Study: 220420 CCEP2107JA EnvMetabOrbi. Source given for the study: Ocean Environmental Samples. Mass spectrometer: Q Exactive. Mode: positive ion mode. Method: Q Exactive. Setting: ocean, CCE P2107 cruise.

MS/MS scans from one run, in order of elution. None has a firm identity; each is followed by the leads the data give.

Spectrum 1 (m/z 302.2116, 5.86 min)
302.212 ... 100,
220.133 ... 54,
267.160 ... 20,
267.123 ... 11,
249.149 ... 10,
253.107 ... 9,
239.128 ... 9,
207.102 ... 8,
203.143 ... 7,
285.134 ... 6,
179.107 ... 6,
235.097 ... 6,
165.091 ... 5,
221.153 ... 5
Low-mass fragments fit 165.091 C10H13O2+.

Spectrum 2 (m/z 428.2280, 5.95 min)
209.117 ... 100 <C12H17O3+>,
167.107 ... 95 <C10H15O2+>,
393.154 ... 79,
227.128 ... 76 <C12H19O4+>,
149.096 ... 53 <C10H13O+>,
347.149 ... 52 <C19H23O6+ loss of C2H11NO2>,
410.229 ... 49,
333.133 ... 47 <C18H21O6+ loss of C3H13NO2>,
365.159 ... 46 <C19H25O7+ loss of C2H9NO>,
375.143 ... 44,
361.128 ... 43,
393.192 ... 42,
315.123 ... 42 <C18H19O5+>,
411.162 ... 41
Ion C21H34NO8+, likely [M+NH4]+ of C21H30O8; structure open.

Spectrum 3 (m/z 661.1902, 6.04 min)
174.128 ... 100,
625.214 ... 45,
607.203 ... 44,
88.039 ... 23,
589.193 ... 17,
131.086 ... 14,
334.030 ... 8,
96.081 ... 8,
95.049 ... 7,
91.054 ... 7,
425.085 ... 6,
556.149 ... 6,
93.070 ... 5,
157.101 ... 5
Mass differences fit HCl to 625.214. Low-mass fragments fit 174.128 C12H16N+, 131.086 C10H11+, 96.081 C6H10N+, 95.049 C6H7O+, 91.054 C7H7+, 88.039 C3H6NO2+.

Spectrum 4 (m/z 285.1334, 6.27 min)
197.045 ... 100 <C9H9O5+ loss of C5H12O>,
221.081 ... 69 <C12H13O4+ loss of C2H8O2>,
253.107 ... 67 <C13H17O5+ loss of CH4O>,
225.112 ... 57 <C12H17O4+ loss of C2H4O2>,
169.050 ... 55 <C8H9O4+>,
201.076 ... 52 <C9H13O5+ loss of C5H8O>,
141.055 ... 50 <C7H9O3+>,
285.133 ... 42 <C14H21O6+ precursor>,
193.086 ... 38 <C11H13O3+ loss of C3H8O3>,
113.060 ... 35 <C6H9O2+>,
151.039 ... 29 <C8H7O3+>,
179.034 ... 26,
211.060 ... 22 <C10H11O5+ loss of C4H10O>,
173.081 ... 18 <C8H13O4+>
Ion C14H21O6+, likely [M+H]+ of C14H20O6; structure open.

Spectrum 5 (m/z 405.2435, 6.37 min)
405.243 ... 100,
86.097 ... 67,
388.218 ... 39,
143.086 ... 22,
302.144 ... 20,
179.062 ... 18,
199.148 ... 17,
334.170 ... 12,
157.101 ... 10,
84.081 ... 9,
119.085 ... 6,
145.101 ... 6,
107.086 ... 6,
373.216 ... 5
Mass differences fit NH3 to 388.218. Low-mass fragments fit 157.101 C12H13+, 145.101 C11H13+, 143.086 C11H11+, 119.085 C9H11+, 107.086 C8H11+, 86.097 C5H12N+, 84.081 C5H10N+. Often a marker: 86.097 (leucine or isoleucine immonium); isomers are possible. Tentative formulas, best first: C21H39Cl2N2O+ (score 0.21, explains 90%).

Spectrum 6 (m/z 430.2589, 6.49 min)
430.258 ... 100 <C25H36NO5+ precursor>,
110.096 ... 19 <C7H12N+>,
93.070 ... 19 <C7H9+>,
159.081 ... 15 <C11H11O+>,
131.086 ... 15 <C10H11+>,
121.065 ... 11 <C8H9O+>,
218.191 ... 9 <C15H24N+>,
91.054 ... 9 <C7H7+>,
183.117 ... 8 <C14H15+>,
105.070 ... 7 <C8H9+>,
117.070 ... 7 <C9H9+>,
395.170 ... 7,
211.112 ... 7 <C15H15O+>,
84.081 ... 7 <C5H10N+>
Ion formula C25H36NO5+; adduct and structure open. A better scan would help confirm this.

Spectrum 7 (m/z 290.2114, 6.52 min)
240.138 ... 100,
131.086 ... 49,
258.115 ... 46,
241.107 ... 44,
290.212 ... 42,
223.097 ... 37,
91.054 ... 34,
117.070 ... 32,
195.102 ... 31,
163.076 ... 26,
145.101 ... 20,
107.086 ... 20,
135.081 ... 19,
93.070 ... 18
Ion formula C18H28NO2+; adduct and structure open.

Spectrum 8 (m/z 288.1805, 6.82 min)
196.105 ... 100,
221.117 ... 80 <C13H17O3+ loss of CH9NO2>,
238.116 ... 70,
210.121 ... 52,
147.081 ... 47 <C10H11O+>,
193.122 ... 46 <C12H17O2+ loss of C2H9NO3>,
161.096 ... 42 <C11H13O+>,
179.107 ... 38 <C11H15O2+>,
189.091 ... 36 <C12H13O2+ loss of C2H13NO3>,
224.100 ... 36,
195.102 ... 30 <C11H15O3+ loss of C3H11NO2>,
133.101 ... 23 <C10H13+>,
119.086 ... 22 <C9H11+>,
136.084 ... 21
Ion C14H26NO5+, likely [M+NH4]+ of C14H22O5; structure open. A better scan would help confirm this.

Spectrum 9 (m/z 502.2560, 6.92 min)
184.074 ... 100 <C5H15NO4P+>,
104.107 ... 98 <C5H14NO+>,
305.175 ... 82 <C18H25O4+>,
86.097 ... 24 <C5H12N+>,
502.256 ... 18 <C24H41NO8P+ precursor>,
91.054 ... 16 <C7H7+>,
117.070 ... 14 <C9H9+>,
119.086 ... 13 <C9H11+>,
93.070 ... 12 <C7H9+>,
135.081 ... 11 <C9H11O+>,
105.070 ... 11 <C8H9+>,
109.065 ... 11 <C7H9O+>,
95.049 ... 10 <C6H7O+>,
107.086 ... 10 <C8H11+>
Likely the lipid PC 16:4 (C24H40NO8P, [M+H]+).

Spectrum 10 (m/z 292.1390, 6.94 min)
221.117 ... 100,
147.081 ... 86 <C10H11O+>,
153.055 ... 77 <C8H9O3+>,
189.091 ... 75,
161.096 ... 70 <C11H13O+>,
239.128 ... 58,
207.102 ... 54,
165.091 ... 41 <C10H13O2+>,
193.086 ... 32 <C11H13O3+ loss of CH9NO4>,
125.060 ... 29 <C7H9O2+>,
119.086 ... 29 <C9H11+>,
177.091 ... 27 <C11H13O2+>,
83.049 ... 26 <C5H7O+>,
143.086 ... 24 <C11H11+>
Ion C12H22NO7+, likely [M+NH4]+ of C12H18O7; structure open. A better scan would help confirm this.

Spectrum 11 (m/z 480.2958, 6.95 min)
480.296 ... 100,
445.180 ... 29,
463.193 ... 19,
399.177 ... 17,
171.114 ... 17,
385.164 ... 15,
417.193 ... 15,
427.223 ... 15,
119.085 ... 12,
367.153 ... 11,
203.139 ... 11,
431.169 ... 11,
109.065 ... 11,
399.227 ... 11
Tentative composition C26H42NO7+.

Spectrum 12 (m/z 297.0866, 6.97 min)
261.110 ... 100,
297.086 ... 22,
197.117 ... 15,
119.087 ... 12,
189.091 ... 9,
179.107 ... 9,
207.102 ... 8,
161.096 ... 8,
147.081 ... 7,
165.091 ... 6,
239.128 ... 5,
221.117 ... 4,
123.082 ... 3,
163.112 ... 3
Mass differences fit HCl to 261.110. Low-mass fragments fit 165.091 C10H13O2+.

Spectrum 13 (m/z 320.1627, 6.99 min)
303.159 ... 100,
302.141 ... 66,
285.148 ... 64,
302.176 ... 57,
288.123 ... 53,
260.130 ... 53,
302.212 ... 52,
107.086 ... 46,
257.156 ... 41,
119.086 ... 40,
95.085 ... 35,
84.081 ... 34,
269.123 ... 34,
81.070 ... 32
Low-mass fragments fit 119.086 C9H11+, 107.086 C8H11+, 95.085 C7H11+, 84.081 C5H10N+, 81.070 C6H9+. Often a marker: 84.081 (lysine or pipecolate immonium); isomers are possible.

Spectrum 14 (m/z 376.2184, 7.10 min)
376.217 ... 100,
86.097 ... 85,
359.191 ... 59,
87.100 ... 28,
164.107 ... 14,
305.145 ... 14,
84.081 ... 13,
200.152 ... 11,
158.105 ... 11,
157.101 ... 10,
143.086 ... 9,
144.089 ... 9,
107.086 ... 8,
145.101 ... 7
Low-mass fragments fit 164.107 C10H14NO+, 157.101 C12H13+, 145.101 C11H13+, 143.086 C11H11+, 107.086 C8H11+, 86.097 C5H12N+, 84.081 C5H10N+. Often a marker: 86.097 (leucine or isoleucine immonium), 84.081 (lysine or pipecolate immonium); isomers are possible.

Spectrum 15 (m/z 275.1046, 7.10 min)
147.081 ... 100 <C10H11O+>,
161.096 ... 91 <C11H13O+>,
189.091 ... 81 <C12H13O2+ loss of CH7ClO2>,
207.102 ... 56 <C12H15O3+ loss of CH5ClO>,
221.117 ... 50 <C13H17O3+ loss of H3ClO>,
119.086 ... 44 <C9H11+>,
165.091 ... 37 <C10H13O2+>,
143.086 ... 34 <C11H11+>,
179.107 ... 31 <C11H15O2+ loss of C2H5ClO2>,
247.181 ... 22,
239.128 ... 19 <C13H19O4+ loss of HCl>,
163.112 ... 17 <C11H15O+>,
105.070 ... 16 <C8H9+>,
139.075 ... 13 <C8H11O2+>
Tentative composition C13H20ClO4+.

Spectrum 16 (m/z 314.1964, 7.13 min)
295.706 ... 100,
279.159 ... 87 <C16H23O4+ loss of H2O + NH3>,
295.204 ... 85,
279.123 ... 54,
297.134 ... 47,
219.102 ... 44 <C13H15O3+ loss of C3H13NO2>,
237.113 ... 43 <C13H17O4+ loss of C3H11NO>,
265.107 ... 41,
261.149 ... 36 <C16H21O3+ loss of 2 H2O + NH3>,
191.107 ... 36,
297.169 ... 34 <C16H25O5+ loss of NH3>,
233.154 ... 29 <C15H21O2+ loss of CH7NO3>,
219.138 ... 26 <C14H19O2+ loss of C2H9NO3>,
251.165 ... 26 <C15H23O3+ loss of CH5NO2>
Ion formula C16H28NO5+; adduct and structure open. Another ion of the same compound would help confirm this.

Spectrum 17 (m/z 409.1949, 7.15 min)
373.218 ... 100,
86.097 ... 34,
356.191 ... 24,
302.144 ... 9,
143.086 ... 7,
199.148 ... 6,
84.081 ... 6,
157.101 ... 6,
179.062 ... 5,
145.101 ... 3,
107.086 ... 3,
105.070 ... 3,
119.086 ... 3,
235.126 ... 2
Mass differences fit HCl to 373.218. Low-mass fragments fit 157.101 C12H13+, 143.086 C11H11+, 86.097 C5H12N+, 84.081 C5H10N+. Often a marker: 86.097 (leucine or isoleucine immonium); isomers are possible.

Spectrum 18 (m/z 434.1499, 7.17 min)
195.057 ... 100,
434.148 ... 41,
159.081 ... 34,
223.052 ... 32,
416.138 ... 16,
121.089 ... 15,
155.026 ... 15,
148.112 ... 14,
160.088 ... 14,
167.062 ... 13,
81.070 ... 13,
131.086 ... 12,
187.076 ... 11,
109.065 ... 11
Mass differences fit H2O to 416.138. Tentative formulas, best first: C18H30NO7P2+ (score 0.52, explains 94%). The first would be C18H29NO7P2 as [M+H]+. Assuming C18H30NO7P2+: main product ions: 416.138 C18H28NO6P2+, 223.052 C11H12O3P+, 187.076 C12H11O2+, 159.081 C11H11O+, 148.112 C10H14N+, 131.086 C10H11+, 109.065 C7H9O+, 81.070 C6H9+.

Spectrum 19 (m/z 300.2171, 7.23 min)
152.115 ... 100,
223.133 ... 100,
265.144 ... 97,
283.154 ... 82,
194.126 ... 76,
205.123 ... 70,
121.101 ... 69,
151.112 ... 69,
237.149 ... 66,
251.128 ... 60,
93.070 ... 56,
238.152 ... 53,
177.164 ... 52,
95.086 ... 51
Low-mass fragments fit 151.112 C10H15O+, 121.101 C9H13+, 95.086 C7H11+, 93.070 C7H9+.

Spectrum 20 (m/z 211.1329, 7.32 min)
179.070 ... 100,
133.101 ... 63 <C10H13+ loss of C2H6O3>,
151.112 ... 43 <C10H15O+ loss of C2H4O2>,
115.039 ... 18 <C5H7O3+ loss of C7H12>,
123.044 ... 17 <C7H7O2+ loss of C5H12O>,
151.076 ... 16 <C9H11O2+ loss of C3H8O>,
147.117 ... 14 <C11H15+ loss of CH2O2 + H2O>,
193.122 ... 14 <C12H17O2+ loss of H2O>,
155.070 ... 11 <C8H11O3+ loss of C4H8>,
105.070 ... 10 <C8H9+>,
137.096 ... 10 <C9H13O+ loss of C3H6O2>,
137.060 ... 9 <C8H9O2+ loss of C4H10O>,
211.132 ... 9 <C12H19O3+ precursor>,
109.065 ... 8 <C7H9O+>
Ion formula C12H19O3+; adduct and structure open.

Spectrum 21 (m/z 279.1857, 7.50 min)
237.139 ... 100 <C16H17N2+ loss of C3H6>,
236.131 ... 97 <C16H16N2+•>,
279.186 ... 51 <C19H23N2+ precursor>,
221.107 ... 17 <C15H13N2+ loss of C4H10>,
149.024 ... 15,
219.138 ... 12,
261.149 ... 11,
208.099 ... 10,
145.101 ... 6 <C11H13+>,
201.127 ... 6,
159.081 ... 5,
219.102 ... 5,
187.112 ... 5,
233.154 ... 5
Ion C19H23N2+, likely [M+H]+ of C19H22N2; structure open.
Structure candidates for C19H22N2 [M+H]+, most likely first: CCN(c1ccc(-c2cc3ccccc3[nH]2)cc1)C(C)C (in silico), p=0.10; none of these, p=0.90

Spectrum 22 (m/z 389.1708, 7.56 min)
287.139 ... 100 <C16H19N2O3+>,
255.113 ... 81 <C15H15N2O2+>,
283.108 ... 48 <C16H15N2O3+>,
361.176 ... 47 <C19H25N2O5+ loss of CO>,
329.149 ... 43 <C18H21N2O4+ loss of C2H4O2>,
315.134 ... 26 <C17H19N2O4+ loss of C3H6O2>,
357.142 ... 21,
227.120 ... 16,
86.097 ... 9 <C5H12N+>,
371.190 ... 9,
297.122 ... 7,
135.081 ... 6 <C9H11O+>,
93.070 ... 6 <C7H9+>,
169.101 ... 6 <C13H13+>
Ion C20H25N2O6+, likely [M+H]+ of C20H24N2O6; structure open.

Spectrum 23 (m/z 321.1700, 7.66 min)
321.169 ... 100 <C18H25O5+ precursor>,
303.159 ... 83 <C18H23O4+ loss of H2O>,
243.138 ... 72 <C16H19O2+ loss of C2H6O3>,
279.096 ... 60,
261.149 ... 44 <C16H21O3+ loss of C2H4O2>,
289.144 ... 43 <C17H21O4+ loss of CH4O>,
131.086 ... 42 <C10H11+>,
257.154 ... 41 <C17H21O2+ loss of CH2O2 + H2O>,
229.123 ... 40 <C15H17O2+ loss of C3H8O3>,
107.086 ... 40 <C8H11+>,
271.133 ... 40 <C17H19O3+ loss of CH6O2>,
145.101 ... 40 <C11H13+>,
275.164 ... 39 <C17H23O3+ loss of CH2O2>,
201.128 ... 37 <C14H17O+>
Ion C18H25O5+, likely [M+H]+ of C18H24O5; structure open.

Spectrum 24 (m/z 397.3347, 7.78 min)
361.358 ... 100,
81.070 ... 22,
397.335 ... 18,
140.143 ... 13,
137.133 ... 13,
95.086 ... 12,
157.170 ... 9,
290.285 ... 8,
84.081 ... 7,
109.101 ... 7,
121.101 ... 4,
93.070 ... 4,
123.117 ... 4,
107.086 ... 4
Mass differences fit HCl to 361.358. Low-mass fragments fit 157.170 C9H21N2+, 140.143 C9H18N+, 137.133 C10H17+, 109.101 C8H13+, 95.086 C7H11+, 84.081 C5H10N+, 81.070 C6H9+.

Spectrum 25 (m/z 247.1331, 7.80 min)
247.133 ... 100 <C15H19O3+ precursor>,
124.087 ... 50,
187.112 ... 32 <C13H15O+ loss of C2H4O2>,
229.123 ... 29 <C15H17O2+ loss of H2O>,
163.076 ... 24 <C10H11O2+ loss of C5H8O>,
137.096 ... 24 <C9H13O+>,
201.128 ... 23 <C14H17O+ loss of CH2O2>,
137.060 ... 22 <C8H9O2+>,
159.117 ... 22 <C12H15+ loss of C3H4O3>,
145.102 ... 22 <C11H13+>,
163.039 ... 22 <C9H7O3+ loss of C6H12>,
187.076 ... 21 <C12H11O2+ loss of C3H8O>,
107.086 ... 19 <C8H11+>,
135.080 ... 19 <C9H11O+>
Ion formula C15H19O3+; adduct and structure open.

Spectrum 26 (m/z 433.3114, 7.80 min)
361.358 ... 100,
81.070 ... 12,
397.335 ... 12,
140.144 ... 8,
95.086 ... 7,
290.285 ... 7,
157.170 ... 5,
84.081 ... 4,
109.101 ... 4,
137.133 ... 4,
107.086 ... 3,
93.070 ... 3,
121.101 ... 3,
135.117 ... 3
Mass differences fit HCl to 397.335. Low-mass fragments fit 140.144 C9H18N+, 95.086 C7H11+, 81.070 C6H9+.

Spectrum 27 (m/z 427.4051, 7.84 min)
274.253 ... 100 <C19H32N+>,
135.117 ... 99 <C10H15+>,
427.405 ... 57 <C29H51N2+ precursor>,
208.206 ... 40 <C14H26N+>,
101.060 ... 23,
107.086 ... 20 <C8H11+>,
138.128 ... 19 <C9H16N+>,
147.117 ... 19 <C11H15+>,
95.086 ... 17 <C7H11+>,
109.101 ... 16 <C8H13+>,
140.143 ... 16 <C9H18N+>,
81.070 ... 14 <C6H9+>,
119.086 ... 14 <C9H11+>,
105.070 ... 14 <C8H9+>
Ion C29H51N2+, likely [M+H]+ of C29H50N2; structure open.

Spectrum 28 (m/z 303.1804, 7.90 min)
193.122 ... 100 <C12H17O2+>,
239.128 ... 46 <C13H19O4+ loss of C2H8O2>,
153.091 ... 43 <C9H13O2+>,
119.086 ... 42 <C9H11+>,
133.101 ... 40 <C10H13+>,
207.102 ... 29 <C12H15O3+ loss of C3H12O3>,
161.096 ... 25 <C11H13O+>,
165.091 ... 23 <C10H13O2+>,
179.107 ... 17,
93.070 ... 17 <C7H9+>,
139.075 ... 17 <C8H11O2+>,
141.055 ... 14 <C7H9O3+>,
91.054 ... 10 <C7H7+>,
83.049 ... 9 <C5H7O+>
Ion C15H27O6+, likely [M+H]+ of C15H26O6; structure open.

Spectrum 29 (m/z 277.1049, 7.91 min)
277.105 ... 100 <C13H18NaO5+ precursor>,
259.133 ... 20,
217.122 ... 20,
231.138 ... 15,
171.138 ... 13,
157.101 ... 13 <C12H13+>,
171.117 ... 13,
259.169 ... 12,
119.086 ... 12 <C9H11+>,
175.112 ... 11 <C12H15O+>,
161.096 ... 10 <C11H13O+>,
189.128 ... 10,
199.112 ... 10,
147.080 ... 10 <C10H11O+>
Tentative composition C13H18NaO5+.
